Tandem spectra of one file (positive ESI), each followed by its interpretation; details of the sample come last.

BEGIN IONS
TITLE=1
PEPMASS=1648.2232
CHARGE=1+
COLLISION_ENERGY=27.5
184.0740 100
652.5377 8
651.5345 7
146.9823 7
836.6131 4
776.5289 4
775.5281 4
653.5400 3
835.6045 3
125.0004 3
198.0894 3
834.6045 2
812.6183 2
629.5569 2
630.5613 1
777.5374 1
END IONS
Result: Best ion formula, uncertain: C94H173N2O16P2+. RT = 709 s.
Fragment ions: 184.0740 C5H15NO4P+

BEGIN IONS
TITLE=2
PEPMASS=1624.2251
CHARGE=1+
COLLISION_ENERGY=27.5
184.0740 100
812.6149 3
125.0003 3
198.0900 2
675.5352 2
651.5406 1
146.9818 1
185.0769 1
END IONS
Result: Likely the lipid PC 38:3 (C46H86NO8P, [2M+H]+). This ion alone may not settle the call. (p = 0.89). RT = 709 s.
Fragment ions: 184.0740 C5H15NO4P+

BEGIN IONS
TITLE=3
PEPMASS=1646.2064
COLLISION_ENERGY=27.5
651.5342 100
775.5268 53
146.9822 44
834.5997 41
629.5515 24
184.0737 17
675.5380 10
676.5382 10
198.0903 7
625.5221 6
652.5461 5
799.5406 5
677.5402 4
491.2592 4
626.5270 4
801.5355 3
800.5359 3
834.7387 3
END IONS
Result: The ion is C92H172N2NaO16P2+. This ion alone may not settle the call. Much of the strong signal is not assigned to this ion. RT = 709 s

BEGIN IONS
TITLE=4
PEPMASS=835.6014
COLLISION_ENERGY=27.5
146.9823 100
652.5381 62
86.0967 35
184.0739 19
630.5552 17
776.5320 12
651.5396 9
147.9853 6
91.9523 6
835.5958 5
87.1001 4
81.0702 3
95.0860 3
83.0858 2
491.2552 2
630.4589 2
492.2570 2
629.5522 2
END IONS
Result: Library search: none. No formula scored well. Losses from the precursor: C3H9N to 776.5320. Fragments with one fitting formula: 86.0967 C5H12N+. RT = 712 s

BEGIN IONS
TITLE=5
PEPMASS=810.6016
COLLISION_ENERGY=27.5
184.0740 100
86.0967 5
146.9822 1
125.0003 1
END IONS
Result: Ion C46H85NO8P+, likely [M+H]+ of C46H84NO8P; structure open. (p = 0.85). RT = 712 s.
Fragment ions: 86.0967 C5H12N+; 184.0740 C5H15NO4P+

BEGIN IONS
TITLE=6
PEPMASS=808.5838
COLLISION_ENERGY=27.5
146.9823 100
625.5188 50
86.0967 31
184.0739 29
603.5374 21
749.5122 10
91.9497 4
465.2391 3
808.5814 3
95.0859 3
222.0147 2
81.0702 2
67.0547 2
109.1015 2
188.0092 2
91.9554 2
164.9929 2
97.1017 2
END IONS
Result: Ion C44H84NNaO8P+, likely [M+Na]+ of C44H84NO8P; structure open. Class: Glycerophospholipids. (p = 0.71). RT = 713 s.
Fragment ions: 86.0967 C5H12N+; 146.9823 C2H5NaO4P+; 749.5122 C41H75NaO8P+ (C3H9N lost); 808.5814 precursor

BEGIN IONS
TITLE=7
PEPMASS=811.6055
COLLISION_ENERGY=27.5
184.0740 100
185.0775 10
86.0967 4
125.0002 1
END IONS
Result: Likely the lipid PC 38:4 (C46H84NO8P, [M+H]+). What was isolated is the M+1 isotope of that ion. (p = 0.89). RT = 713 s

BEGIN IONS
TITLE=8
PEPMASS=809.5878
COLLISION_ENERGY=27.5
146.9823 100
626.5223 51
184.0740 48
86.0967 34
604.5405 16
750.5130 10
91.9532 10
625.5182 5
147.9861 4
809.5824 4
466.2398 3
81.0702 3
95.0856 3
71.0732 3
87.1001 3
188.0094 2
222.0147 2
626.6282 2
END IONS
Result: A weak lead: PC 36:2, C44H84NO8P, [M+Na]+. What was isolated is the M+1 isotope of that ion. (p = 0.67). RT = 713 s

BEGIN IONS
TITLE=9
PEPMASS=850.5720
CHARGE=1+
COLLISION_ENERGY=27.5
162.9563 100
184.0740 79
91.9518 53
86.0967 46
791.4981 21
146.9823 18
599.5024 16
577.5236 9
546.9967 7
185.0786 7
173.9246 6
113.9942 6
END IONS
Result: Likely the lipid PC 38:3 (C46H86NO8P, [M+K]+). This ion alone may not settle the call. (p = 0.86). RT = 713 s.
Fragment ions: 86.0967 C5H12N+; 162.9563 C2H5KO4P+; 599.5024 C39H67O4+; 791.4981 C43H77KO8P+ (C3H9N lost)

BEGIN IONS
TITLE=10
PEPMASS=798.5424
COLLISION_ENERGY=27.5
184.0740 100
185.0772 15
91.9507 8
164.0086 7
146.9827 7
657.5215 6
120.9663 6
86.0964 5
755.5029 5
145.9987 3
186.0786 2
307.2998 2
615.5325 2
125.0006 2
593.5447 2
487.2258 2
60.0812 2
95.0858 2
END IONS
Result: Best ion formula, uncertain: C45H78NNaO7P+. Class: Glycerophospholipids. (p = 0.85) The spectrum may be mixed. RT = 713 s.
Fragment ions: 86.0964 C5H12N+; 146.9827 C2H5NaO4P+; 164.0086 C2H8NNaO4P+; 755.5029 C43H73NaO7P+ (C2H5N lost)

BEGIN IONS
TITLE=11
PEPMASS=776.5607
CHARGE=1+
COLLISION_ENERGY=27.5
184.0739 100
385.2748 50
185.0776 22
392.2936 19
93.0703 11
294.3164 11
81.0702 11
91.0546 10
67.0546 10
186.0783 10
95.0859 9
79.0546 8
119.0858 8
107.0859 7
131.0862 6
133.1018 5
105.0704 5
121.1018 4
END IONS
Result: Best ion formula, uncertain: C45H79NO7P+. Class: Glycerophospholipids. (p = 0.85). RT = 715 s.
Fragment ions: 67.0546 C5H7+; 79.0546 C6H7+; 81.0702 C6H9+; 91.0546 C7H7+; 93.0703 C7H9+; 95.0859 C7H11+; 105.0704 C8H9+; 107.0859 C8H11+; 119.0858 C9H11+; 121.1018 C9H13+; 131.0862 C10H11+; 133.1018 C10H13+; 184.0739 C5H15NO4P+; 294.3164 C20H40N+

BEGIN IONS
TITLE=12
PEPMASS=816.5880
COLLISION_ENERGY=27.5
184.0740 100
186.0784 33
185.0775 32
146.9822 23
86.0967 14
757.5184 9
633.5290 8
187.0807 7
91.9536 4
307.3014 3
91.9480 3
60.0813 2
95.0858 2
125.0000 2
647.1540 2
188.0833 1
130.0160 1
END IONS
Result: Best ion formula, uncertain: C46H84NNaO7P+. Class: Glycerophospholipids. (p = 0.57) The spectrum may be mixed. RT = 715 s.
Fragment ions: 86.0967 C5H12N+; 146.9822 C2H5NaO4P+; 757.5184 C43H75NaO7P+ (C3H9N lost)

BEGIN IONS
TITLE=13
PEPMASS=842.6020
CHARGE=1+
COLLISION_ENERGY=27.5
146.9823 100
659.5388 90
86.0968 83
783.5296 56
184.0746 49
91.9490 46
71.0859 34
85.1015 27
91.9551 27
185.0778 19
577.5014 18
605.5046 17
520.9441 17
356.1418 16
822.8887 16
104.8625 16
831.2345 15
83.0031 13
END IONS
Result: Ion C48H86NNaO7P+, likely [M+Na]+ of C48H86NO7P; structure open. Class: Glycerophospholipids. (p = 0.72). RT = 715 s.
Fragment ions: 71.0859 C5H11+; 85.1015 C6H13+; 86.0968 C5H12N+; 146.9823 C2H5NaO4P+; 783.5296 C45H77NaO7P+ (C3H9N lost)

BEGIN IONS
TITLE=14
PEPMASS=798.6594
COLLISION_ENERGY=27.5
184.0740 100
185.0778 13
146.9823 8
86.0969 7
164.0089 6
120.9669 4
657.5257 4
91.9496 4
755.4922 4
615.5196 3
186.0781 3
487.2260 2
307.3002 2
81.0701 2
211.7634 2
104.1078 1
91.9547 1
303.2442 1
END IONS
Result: Likely the lipid SM 41:3;O2 (C46H89N2O6P, [M+H]+). What was isolated is the M+1 isotope of that ion. (p = 0.86) The spectrum may be mixed. RT = 715 s

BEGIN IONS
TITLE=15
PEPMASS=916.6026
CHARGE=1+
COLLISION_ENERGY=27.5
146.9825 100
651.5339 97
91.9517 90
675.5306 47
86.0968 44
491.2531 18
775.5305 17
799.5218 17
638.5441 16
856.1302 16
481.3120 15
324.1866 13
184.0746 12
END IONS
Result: Best ion formula, uncertain: C50H88NNaO10P+. This ion alone may not settle the call. (p = 0.52). RT = 716 s.
Fragment ions: 86.0968 C5H12N+; 146.9825 C2H5NaO4P+

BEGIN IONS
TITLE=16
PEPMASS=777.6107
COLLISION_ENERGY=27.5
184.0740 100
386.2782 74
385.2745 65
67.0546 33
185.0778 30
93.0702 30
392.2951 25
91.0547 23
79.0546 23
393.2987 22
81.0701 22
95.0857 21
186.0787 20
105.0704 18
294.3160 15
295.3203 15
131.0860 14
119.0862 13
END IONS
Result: A weak lead: PC 34:1, C42H82NO8P, [M+NH4]+. This ion alone may not settle the call. (p = 0.52) The spectrum may be mixed. RT = 716 s.
Fragment ions: 67.0546 C5H7+; 79.0546 C6H7+; 81.0701 C6H9+; 91.0547 C7H7+; 93.0702 C7H9+; 95.0857 C7H11+; 105.0704 C8H9+; 119.0862 C9H11+; 131.0860 C10H11+; 184.0740 C5H15NO4P+; 294.3160 C20H40N+

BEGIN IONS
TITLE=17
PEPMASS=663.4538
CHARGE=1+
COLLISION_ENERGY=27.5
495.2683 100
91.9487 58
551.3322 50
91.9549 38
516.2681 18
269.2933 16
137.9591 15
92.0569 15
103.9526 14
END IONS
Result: The ion is C42H64O4P+. A better scan would help confirm this. Much of the strong signal is not assigned to this ion. RT = 719 s

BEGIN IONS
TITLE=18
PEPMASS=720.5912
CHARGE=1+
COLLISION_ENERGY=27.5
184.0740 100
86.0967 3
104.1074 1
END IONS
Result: Likely the lipid PC O-32:0 (C40H82NO7P, [M+H]+). (p = 0.72). RT = 721 s.
Fragment ions: 184.0740 C5H15NO4P+

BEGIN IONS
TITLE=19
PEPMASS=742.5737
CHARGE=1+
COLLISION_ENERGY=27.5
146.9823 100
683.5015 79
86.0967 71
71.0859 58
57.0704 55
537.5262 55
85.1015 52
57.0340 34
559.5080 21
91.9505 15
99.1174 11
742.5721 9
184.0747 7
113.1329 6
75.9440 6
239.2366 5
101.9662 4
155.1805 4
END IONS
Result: Ion C40H82NNaO7P+, likely [M+Na]+ of C40H82NO7P; structure open. Class: Glycerophospholipids. (p = 0.86). RT = 721 s.
Fragment ions: 57.0340 C3H5O+; 57.0704 C4H9+; 71.0859 C5H11+; 85.1015 C6H13+; 86.0967 C5H12N+; 99.1174 C7H15+; 113.1329 C8H17+; 146.9823 C2H5NaO4P+; 239.2366 C16H31O+; 537.5262 C35H69O3+; 683.5015 C37H73NaO7P+ (C3H9N lost); 742.5721 precursor

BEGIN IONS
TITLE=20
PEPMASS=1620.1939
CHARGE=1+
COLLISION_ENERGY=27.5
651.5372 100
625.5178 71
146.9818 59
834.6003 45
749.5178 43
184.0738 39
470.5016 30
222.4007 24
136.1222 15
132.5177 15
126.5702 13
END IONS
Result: Best ion formula, uncertain: C92H169N2O16P2+. This ion alone may not settle the call. Much of the strong signal is not assigned to this ion. RT = 722 s

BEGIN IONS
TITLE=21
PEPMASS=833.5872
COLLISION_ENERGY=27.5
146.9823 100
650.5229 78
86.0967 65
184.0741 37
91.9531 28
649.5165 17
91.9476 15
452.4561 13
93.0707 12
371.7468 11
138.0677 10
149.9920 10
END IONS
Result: Likely the lipid PC 38:4 (C46H84NO8P, [M+Na]+). What was isolated is the M+1 isotope of that ion. (p = 0.90). RT = 722 s

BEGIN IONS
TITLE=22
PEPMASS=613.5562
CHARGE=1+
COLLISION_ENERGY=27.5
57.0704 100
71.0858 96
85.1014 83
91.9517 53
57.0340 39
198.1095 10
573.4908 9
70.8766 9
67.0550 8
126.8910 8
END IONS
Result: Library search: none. Formula candidates: C41H73O3+, score 0.81. If right, neutral C41H72O3, [M+H]+. Under C41H73O3+: peaks explained: 85.1014 C6H13+, 71.0858 C5H11+, 67.0550 C5H7+, 57.0704 C4H9+, 57.0340 C3H5O+. RT = 722 s

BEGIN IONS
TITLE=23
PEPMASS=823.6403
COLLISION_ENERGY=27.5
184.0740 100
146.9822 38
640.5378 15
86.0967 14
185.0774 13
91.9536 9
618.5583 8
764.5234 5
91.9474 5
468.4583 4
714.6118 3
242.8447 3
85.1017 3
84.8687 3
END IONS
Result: Likely the lipid PC O-40:5 (C48H88NO7P, [M+H]+). What was isolated is the M+1 isotope of that ion. (p = 0.73) The spectrum may be mixed. RT = 724 s

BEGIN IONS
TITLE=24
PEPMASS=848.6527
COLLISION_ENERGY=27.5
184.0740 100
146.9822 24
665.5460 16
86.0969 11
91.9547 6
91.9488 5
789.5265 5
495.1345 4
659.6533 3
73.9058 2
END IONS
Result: Ion C50H91NO7P+, likely [M+H]+ of C50H90NO7P; structure open. A better scan would help confirm this. (p = 0.80) The spectrum may be mixed. RT = 724 s.
Fragment ions: 86.0969 C5H12N+; 184.0740 C5H15NO4P+; 665.5460 C37H78O7P+

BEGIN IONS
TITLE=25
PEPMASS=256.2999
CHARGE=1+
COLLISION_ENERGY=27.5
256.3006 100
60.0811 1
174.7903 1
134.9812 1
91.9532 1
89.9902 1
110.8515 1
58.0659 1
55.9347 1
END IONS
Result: The ion is C17H38N+. RT = 724 s

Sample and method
Instrument: Thermo Q Exactive Orbitrap
Sample metadata: run type: pooled QC; material: Blood (plasma); chromatography: Reversed phase; Thermo Acclaim C30 (150 x 2.1mm,3um)
Dataset: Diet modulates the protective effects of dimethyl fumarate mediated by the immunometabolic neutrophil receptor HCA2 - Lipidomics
